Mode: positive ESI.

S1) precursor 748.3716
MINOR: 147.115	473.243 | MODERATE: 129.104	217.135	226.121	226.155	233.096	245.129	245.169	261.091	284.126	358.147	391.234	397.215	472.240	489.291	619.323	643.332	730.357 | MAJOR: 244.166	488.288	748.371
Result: Likely CSCCC(NC(=O)C(N)CCC(=O)O)C(=O)N1CCCC1C(=O)NC(Cc1ccccc1)C(=O)N1CCCC1C(=O)NC(CCCCN)C(=O)O or a close isomer (C35H53N7O9S, [M+H]+). Likely class: Polypeptides. Confidence 0.74. RT = 3.4 min.
Peak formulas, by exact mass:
147.115 C11H15+
217.135 C10H21N2OS+
226.155 C11H20N3O2+
245.129 C14H17N2O2+
730.357 C35H52N7O8S+ loss of H2O
748.371 C35H54N7O9S+ precursor
Structure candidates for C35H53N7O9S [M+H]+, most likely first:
CSCCC(NC(=O)C(N)CCC(=O)O)C(=O)N1CCCC1C(=O)NC(Cc1ccccc1)C(=O)N1CCCC1C(=O)NC(CCCCN)C(=O)O (0.74)
something else (0.26)

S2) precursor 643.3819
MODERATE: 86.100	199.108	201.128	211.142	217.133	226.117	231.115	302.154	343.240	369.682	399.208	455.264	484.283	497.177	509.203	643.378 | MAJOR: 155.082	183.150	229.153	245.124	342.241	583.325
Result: Ion formula probably C33H51N6O7+. A better scan would help confirm this. Confidence 0.68. RT = 4.4 min.
Peak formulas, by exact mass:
155.082 C7H11N2O2+
199.108 C9H15N2O3+
201.128 C14H17O+
217.133 C13H17N2O+
226.117 C10H16N3O3+
229.153 C11H21N2O3+
231.115 C18H15+
245.124 C9H17N4O4+
302.154 C21H20NO+
342.241 C22H32NO2+
343.240 C26H31+
583.325 C30H43N6O6+ loss of C3H8O
643.378 C33H51N6O7+ precursor
Structure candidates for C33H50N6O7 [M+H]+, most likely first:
CCC(C)C(NC(=O)C1CCCN1C(=O)C(Cc1ccccc1)NC(=O)C1CCCN1C(=O)CN)C(=O)NC(CC(C)C)C(=O)O (0.06)
CCC(C)C(NC(=O)C(NC(=O)C1CCCN1C(=O)C(Cc1ccccc1)NC(=O)C1CCCN1C(=O)CN)C(C)CC)C(=O)O (0.06)
something else (0.88)

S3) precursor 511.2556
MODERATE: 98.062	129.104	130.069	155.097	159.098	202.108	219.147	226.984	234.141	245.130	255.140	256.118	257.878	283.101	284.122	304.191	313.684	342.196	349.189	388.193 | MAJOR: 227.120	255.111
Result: Likely formula C27H34N4O6 ([M+H]+, ion C27H35N4O6+). A better scan would help confirm this. Confidence 0.89. RT = 4.7 min.
Peak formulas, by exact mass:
202.108 C9H16NO4+
245.130 C19H17+
255.111 C15H15N2O2+
256.118 C12H18NO5+
283.101 C11H15N4O5+
284.122 C12H18N3O5+
304.191 C18H26NO3+
342.196 C23H24N3+ loss of C4H11NO6

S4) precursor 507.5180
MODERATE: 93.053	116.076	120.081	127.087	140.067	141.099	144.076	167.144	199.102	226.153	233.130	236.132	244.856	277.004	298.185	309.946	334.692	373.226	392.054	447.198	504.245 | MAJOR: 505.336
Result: Low-mass fragments fit 127.087 C6H11N2O+, 120.081 C8H10N+, 93.053 C3H9O3+. No formula scored well. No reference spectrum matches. RT = 5.0 min

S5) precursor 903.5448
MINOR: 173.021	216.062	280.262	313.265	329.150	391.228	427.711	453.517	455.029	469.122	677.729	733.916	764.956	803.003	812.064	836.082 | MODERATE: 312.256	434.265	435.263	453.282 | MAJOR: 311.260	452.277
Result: Ion formula probably C42H85N2O14P2+. Likely class: Glycerophospholipids. Confidence 0.82. RT = 6.3 min.
Peak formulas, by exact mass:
173.021 C3H10O6P+
216.062 C5H15NO6P+
280.262 C18H34NO+

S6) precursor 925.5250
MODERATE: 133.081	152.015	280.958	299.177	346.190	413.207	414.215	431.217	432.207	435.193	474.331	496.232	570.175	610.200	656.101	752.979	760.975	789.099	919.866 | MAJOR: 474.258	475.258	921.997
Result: Tentatively the lipid LPE 16:1 (C21H42NO7P, [2M+Na]+). Another ion of the same compound would help confirm this. Confidence 0.54. RT = 6.3 min

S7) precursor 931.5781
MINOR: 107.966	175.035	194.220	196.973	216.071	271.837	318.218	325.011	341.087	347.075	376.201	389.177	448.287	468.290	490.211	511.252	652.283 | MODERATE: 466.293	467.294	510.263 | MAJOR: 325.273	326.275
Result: Ion formula probably C44H89N2O14P2+. A better scan would help confirm this. Confidence 0.83. RT = 6.5 min.
Peak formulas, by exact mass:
652.283 C25H52NO14P2+

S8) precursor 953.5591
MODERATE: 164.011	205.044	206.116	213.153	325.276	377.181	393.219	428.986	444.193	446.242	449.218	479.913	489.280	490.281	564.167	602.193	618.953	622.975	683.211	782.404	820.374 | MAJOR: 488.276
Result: Probably LPE 17:1, C22H44NO7P, as [2M+Na]+. Another ion of the same compound would help confirm this. Confidence 0.73. RT = 6.5 min

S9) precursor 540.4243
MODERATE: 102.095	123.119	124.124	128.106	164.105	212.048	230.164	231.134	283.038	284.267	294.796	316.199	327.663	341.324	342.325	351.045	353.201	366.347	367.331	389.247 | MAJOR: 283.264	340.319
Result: Ion formula probably C31H58NO6+. RT = 7.8 min

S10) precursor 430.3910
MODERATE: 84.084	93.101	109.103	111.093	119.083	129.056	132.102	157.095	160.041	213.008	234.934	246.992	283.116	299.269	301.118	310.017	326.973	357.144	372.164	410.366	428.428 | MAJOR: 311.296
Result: Ion formula probably C25H52NO4+. A better scan would help confirm this. Some main peaks are unassigned, so the spectrum may be mixed. RT = 8.0 min

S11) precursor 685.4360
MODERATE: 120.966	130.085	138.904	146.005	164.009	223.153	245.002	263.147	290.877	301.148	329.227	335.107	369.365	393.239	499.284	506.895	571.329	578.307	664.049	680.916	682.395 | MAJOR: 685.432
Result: Composition C42H63NaO4P+; not identified further. Another ion of the same compound would help confirm this. RT = 8.2 min

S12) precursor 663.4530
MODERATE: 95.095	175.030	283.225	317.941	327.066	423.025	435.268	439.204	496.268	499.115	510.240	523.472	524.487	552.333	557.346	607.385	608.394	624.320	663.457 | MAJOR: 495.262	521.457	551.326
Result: [M+H]+ of C42H63O4P; a weak lead is Tris(2,4-di-tert-butylphenyl)phosphate, CC(C)(C)c1ccc(OP(=O)(Oc2ccc(C(C)(C)C)cc2C(C)(C)C)Oc2ccc(C(C)(C)C)cc2C(C)(C)C)c(C(C)(C)C)c1 or something close to it. Likely class: Organic phosphoric acids and derivatives. Confidence 0.58. RT = 8.3 min.
Peak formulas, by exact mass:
435.268 C25H40O4P+
439.204 C26H32O4P+
495.262 C30H40O4P+ loss of C12H24
551.326 C34H48O4P+ loss of C8H16
607.385 C38H56O4P+ loss of C4H8
663.457 C42H64O4P+ precursor
Structure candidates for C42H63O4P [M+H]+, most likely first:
Tris(2,4-di-tert-butylphenyl)phosphate, CC(C)(C)c1ccc(OP(=O)(Oc2ccc(C(C)(C)C)cc2C(C)(C)C)Oc2ccc(C(C)(C)C)cc2C(C)(C)C)c(C(C)(C)C)c1 (0.43)
tris(2,6-ditert-butylphenyl) phosphate, CC(C)(C)c1cccc(C(C)(C)C)c1OP(=O)(Oc1c(C(C)(C)C)cccc1C(C)(C)C)Oc1c(C(C)(C)C)cccc1C(C)(C)C (0.07)
something else (0.50)

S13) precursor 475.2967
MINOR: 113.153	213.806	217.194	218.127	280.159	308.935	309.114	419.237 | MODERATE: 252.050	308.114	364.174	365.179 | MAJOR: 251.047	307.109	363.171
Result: Ion formula probably C28H44O4P+. RT = 8.4 min

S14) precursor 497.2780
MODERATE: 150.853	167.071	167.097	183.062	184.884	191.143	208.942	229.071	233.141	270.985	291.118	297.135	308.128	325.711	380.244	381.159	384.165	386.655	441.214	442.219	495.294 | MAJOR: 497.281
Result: Ion formula probably C28H43NaO4P+. Another ion of the same compound would help confirm this. RT = 8.4 min

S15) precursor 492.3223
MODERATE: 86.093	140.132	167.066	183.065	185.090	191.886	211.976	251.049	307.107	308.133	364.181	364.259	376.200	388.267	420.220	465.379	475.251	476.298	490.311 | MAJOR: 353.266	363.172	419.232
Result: Ion formula probably C28H47NO4P+. Another ion of the same compound would help confirm this. RT = 8.4 min

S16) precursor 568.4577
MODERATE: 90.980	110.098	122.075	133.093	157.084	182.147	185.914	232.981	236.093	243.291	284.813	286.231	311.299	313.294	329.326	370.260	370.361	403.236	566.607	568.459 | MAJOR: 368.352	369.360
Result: Ion formula probably C33H62NO6+. A better scan would help confirm this. RT = 8.5 min

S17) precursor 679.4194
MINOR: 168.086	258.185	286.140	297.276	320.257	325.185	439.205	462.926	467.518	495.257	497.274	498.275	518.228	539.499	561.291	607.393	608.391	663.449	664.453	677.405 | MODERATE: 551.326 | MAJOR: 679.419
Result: Ion formula probably C39H60NaO8+. Another ion of the same compound would help confirm this. RT = 8.5 min

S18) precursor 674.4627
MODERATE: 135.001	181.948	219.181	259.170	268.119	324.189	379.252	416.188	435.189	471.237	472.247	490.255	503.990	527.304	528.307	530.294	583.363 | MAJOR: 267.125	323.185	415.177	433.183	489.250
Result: Ion formula probably C39H64NO8+. Confidence 0.78. RT = 8.6 min.
Peak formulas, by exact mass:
259.170 C17H23O2+
268.119 C13H18NO5+
323.185 C18H27O5+
433.183 C23H29O8+
489.250 C27H37O8+ loss of C12H27N

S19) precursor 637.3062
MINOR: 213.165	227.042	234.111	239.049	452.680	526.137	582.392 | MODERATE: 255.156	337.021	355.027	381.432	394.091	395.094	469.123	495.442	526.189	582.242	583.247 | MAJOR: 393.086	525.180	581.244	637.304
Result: Ion formula probably C23H46N6NaO13+. A better scan would help confirm this. RT = 8.7 min

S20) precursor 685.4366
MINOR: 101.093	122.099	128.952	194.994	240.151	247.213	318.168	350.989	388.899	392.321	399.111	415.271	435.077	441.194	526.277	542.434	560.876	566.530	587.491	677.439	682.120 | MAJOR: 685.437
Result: Ion formula probably C42H63NaO4P+. Another ion of the same compound would help confirm this. RT = 8.7 min

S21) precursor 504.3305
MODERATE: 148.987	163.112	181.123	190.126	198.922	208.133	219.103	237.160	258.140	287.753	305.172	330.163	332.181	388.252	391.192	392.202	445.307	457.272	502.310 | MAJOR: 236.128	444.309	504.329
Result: Losses from the precursor: C2H4O2 to 444.309. No formula scored well. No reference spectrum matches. RT = 8.8 min

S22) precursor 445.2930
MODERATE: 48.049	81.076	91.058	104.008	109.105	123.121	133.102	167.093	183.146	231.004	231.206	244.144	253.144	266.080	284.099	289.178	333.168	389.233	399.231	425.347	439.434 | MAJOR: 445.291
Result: Ion formula probably C25H42NaO5+. Another ion of the same compound would help confirm this. RT = 9.0 min

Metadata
Source given for the study: Homo sapiens
Acquired on: maXis
Preparation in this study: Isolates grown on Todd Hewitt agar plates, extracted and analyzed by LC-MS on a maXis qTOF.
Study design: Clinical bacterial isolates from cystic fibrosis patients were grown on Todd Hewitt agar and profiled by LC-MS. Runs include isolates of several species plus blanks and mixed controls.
Medium: Todd Hewitt agar
Material: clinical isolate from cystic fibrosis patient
Project: CF Strains Todd Hewitt Agar
